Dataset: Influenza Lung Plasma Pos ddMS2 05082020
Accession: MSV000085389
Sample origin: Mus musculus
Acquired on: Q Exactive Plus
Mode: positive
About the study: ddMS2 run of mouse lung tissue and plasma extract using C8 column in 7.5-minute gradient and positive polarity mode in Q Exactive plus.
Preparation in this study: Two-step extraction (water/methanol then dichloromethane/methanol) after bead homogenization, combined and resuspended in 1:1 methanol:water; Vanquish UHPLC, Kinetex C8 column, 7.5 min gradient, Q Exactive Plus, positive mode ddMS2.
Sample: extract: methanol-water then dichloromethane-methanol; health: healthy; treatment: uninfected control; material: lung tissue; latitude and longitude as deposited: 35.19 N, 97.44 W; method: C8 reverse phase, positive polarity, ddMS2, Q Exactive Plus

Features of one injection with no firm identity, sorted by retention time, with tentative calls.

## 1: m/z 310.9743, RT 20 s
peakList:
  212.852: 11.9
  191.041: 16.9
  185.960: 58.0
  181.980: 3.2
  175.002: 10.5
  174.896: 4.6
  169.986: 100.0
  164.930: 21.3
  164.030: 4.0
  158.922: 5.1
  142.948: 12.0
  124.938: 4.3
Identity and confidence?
Likely inorganic or metal-containing ion.

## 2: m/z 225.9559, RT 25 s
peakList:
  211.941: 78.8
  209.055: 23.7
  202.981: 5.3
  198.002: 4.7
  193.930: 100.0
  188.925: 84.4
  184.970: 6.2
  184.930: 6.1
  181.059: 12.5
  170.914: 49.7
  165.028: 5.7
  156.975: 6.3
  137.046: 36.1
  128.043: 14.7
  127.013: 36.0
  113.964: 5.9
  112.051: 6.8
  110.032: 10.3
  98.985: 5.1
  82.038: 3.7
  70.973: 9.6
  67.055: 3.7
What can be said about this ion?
Precursor loses CH4O to 193.930. Formula: undetermined. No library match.

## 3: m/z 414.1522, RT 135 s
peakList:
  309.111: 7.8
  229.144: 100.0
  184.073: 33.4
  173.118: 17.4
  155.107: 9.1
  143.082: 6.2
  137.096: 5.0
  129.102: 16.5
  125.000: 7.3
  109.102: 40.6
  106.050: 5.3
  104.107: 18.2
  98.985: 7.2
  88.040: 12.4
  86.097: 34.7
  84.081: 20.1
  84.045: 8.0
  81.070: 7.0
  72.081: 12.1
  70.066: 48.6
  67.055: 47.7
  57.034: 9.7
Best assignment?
Small ions: 143.082 C6H11N2O2+, 109.102 C8H13+, 106.050 C3H8NO3+, 104.107 C5H14NO+, 88.040 C3H6NO2+, 86.097 C5H12N+, 84.081 C5H10N+, 84.045 C4H6NO+, 81.070 C6H9+, 72.081 C4H10N+, 70.066 C4H8N+, 67.055 C5H7+, 57.034 C3H5O+. Formula: undetermined. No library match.

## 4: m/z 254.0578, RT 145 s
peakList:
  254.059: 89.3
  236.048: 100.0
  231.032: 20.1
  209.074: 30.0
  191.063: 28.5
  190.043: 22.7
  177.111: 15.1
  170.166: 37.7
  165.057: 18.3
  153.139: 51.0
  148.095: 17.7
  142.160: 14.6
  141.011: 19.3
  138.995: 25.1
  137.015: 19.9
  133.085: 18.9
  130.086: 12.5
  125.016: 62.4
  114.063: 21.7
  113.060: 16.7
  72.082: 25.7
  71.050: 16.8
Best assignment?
Tentative composition C12H13ClNO3+.
Fragment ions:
71.050 C4H7O+
72.082 C4H10N+
113.060 C6H9O2+
125.016 C7H6Cl+
137.015 C8H6Cl+
138.995 C7H4ClO+
141.011 C7H6ClO+
165.057 C12H7N+•
190.043 C11H9ClN+ loss of CH2O2 + H2O
236.048 C12H11ClNO2+ loss of H2O
254.059 C12H13ClNO3+ (precursor)

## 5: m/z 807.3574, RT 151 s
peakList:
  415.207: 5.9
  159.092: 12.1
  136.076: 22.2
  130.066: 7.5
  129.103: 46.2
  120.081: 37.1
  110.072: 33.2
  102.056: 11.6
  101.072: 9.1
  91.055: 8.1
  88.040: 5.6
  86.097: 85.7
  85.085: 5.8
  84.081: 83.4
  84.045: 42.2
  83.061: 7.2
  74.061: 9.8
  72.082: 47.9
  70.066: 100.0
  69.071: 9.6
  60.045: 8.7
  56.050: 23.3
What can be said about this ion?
Small ions: 159.092 C10H11N2+, 130.066 C9H8N+, 120.081 C8H10N+, 110.072 C5H8N3+, 102.056 C4H8NO2+, 101.072 C4H9N2O+, 91.055 C7H7+, 88.040 C3H6NO2+, 86.097 C5H12N+, 84.081 C5H10N+, 84.045 C4H6NO+, 83.061 C4H7N2+, 74.061 C3H8NO+, 72.082 C4H10N+, 70.066 C4H8N+, 69.071 C5H9+, 60.045 C2H6NO+, 56.050 C3H6N+. Formula: undetermined. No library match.

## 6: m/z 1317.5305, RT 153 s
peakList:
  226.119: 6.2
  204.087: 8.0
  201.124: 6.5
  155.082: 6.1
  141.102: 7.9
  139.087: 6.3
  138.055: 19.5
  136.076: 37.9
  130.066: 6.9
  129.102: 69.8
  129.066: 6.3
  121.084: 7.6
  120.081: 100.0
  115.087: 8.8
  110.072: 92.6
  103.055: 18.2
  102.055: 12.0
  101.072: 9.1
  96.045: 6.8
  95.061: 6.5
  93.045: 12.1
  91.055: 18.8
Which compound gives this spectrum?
Small ions: 130.066 C9H8N+, 129.066 C5H9N2O2+, 120.081 C8H10N+, 115.087 C5H11N2O+, 110.072 C5H8N3+, 103.055 C8H7+, 102.055 C4H8NO2+, 101.072 C4H9N2O+, 96.045 C5H6NO+, 95.061 C5H7N2+, 93.045 C5H5N2+, 91.055 C7H7+. Formula: undetermined. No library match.

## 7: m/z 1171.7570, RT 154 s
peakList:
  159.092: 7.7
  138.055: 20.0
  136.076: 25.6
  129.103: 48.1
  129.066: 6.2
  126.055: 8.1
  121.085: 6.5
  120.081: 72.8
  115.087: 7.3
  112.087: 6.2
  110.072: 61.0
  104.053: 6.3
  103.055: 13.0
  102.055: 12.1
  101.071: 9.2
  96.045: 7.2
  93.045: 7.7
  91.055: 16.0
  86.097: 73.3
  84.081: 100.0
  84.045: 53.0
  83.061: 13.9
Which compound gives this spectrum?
Small ions: 159.092 C10H11N2+, 129.066 C5H9N2O2+, 120.081 C8H10N+, 115.087 C5H11N2O+, 112.087 C5H10N3+, 110.072 C5H8N3+, 103.055 C8H7+, 102.055 C4H8NO2+, 101.071 C4H9N2O+, 96.045 C5H6NO+, 93.045 C5H5N2+, 91.055 C7H7+, 86.097 C5H12N+, 84.081 C5H10N+, 84.045 C4H6NO+, 83.061 C4H7N2+. Formula: undetermined. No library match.

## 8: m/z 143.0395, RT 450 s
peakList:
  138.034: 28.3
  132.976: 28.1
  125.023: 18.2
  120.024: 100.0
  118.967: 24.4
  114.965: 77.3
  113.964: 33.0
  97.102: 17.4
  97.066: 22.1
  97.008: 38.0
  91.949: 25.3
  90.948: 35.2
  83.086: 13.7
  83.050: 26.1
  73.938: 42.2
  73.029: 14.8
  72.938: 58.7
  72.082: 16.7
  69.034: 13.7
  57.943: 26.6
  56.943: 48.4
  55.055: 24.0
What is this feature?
Small ions: 97.066 C6H9O+, 83.050 C5H7O+, 69.034 C4H5O+, 55.055 C4H7+. Formula: undetermined. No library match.
